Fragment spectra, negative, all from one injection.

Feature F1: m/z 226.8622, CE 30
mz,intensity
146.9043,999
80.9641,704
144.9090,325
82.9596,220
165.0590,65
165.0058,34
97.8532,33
Reads as inorganic or metal-containing ion. Eluted at 12.5 min.

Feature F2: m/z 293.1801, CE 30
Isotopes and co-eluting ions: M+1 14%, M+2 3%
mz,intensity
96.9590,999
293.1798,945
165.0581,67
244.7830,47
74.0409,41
Ion formula C14H29O4S-; adduct and structure open. A better scan would help confirm this. Eluted at 12.5 min.

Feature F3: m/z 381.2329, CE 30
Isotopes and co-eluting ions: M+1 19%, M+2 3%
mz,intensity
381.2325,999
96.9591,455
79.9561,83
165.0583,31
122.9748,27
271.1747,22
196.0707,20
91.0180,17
Tentative composition C18H37O6S-. A better scan would help confirm this. Eluted at 12.5 min.

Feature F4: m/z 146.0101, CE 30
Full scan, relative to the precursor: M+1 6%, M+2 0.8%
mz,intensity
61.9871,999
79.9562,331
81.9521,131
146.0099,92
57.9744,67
Reads as inorganic or metal-containing ion. Eluted at 12.5 min.

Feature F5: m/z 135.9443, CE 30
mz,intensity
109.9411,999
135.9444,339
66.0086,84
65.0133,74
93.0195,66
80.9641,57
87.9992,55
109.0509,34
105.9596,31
Reads as inorganic or metal-containing ion. A better scan would help confirm this. The spectrum may be mixed. Eluted at 12.5 min.

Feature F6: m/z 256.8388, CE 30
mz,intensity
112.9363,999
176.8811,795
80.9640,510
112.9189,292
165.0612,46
Reads as inorganic or metal-containing ion. Eluted at 12.6 min.

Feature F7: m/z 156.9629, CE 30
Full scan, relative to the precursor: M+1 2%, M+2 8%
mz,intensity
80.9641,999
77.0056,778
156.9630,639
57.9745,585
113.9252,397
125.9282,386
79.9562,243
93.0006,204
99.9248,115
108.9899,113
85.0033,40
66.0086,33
Reads as inorganic or metal-containing ion. Eluted at 12.6 min.

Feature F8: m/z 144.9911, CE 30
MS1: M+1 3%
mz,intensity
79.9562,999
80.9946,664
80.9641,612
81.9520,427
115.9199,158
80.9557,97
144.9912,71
Reads as inorganic or metal-containing ion. Eluted at 12.6 min.

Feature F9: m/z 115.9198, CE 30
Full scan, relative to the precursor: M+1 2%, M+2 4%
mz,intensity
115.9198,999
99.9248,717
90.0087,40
Reads as inorganic or metal-containing ion. Eluted at 12.6 min.

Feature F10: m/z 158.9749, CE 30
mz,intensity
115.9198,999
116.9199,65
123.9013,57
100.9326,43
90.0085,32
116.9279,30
Reads as inorganic or metal-containing ion. The spectrum may be mixed. Eluted at 12.6 min.

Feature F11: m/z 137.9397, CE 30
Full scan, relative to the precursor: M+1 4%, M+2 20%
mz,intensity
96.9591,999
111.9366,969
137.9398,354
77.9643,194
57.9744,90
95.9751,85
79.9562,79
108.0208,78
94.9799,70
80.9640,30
Reads as inorganic or metal-containing ion. Eluted at 12.6 min.

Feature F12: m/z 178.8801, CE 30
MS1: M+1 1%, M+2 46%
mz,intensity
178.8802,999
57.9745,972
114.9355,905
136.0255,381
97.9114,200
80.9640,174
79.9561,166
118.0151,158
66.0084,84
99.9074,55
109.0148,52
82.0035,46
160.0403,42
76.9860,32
Reads as inorganic or metal-containing ion. Eluted at 12.6 min.

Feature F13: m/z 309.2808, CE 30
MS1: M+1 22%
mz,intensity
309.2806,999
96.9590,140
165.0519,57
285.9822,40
Tentative composition C20H37O2-. Eluted at 12.6 min.

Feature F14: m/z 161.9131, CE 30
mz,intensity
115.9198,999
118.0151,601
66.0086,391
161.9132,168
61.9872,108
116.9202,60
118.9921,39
Reads as inorganic or metal-containing ion. Eluted at 12.6 min.

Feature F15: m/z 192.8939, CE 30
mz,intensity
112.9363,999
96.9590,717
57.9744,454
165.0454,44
Reads as inorganic or metal-containing ion. Eluted at 12.6 min.

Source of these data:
Species: Homo sapiens
Acquired on: Thermo Q Exactive Orbitrap
Material: cultured cells
Time: 24 h
Method: negative mode, reversed phase
Treatment: normoxia (control)
Strain: 5637 bladder cancer cell line
Run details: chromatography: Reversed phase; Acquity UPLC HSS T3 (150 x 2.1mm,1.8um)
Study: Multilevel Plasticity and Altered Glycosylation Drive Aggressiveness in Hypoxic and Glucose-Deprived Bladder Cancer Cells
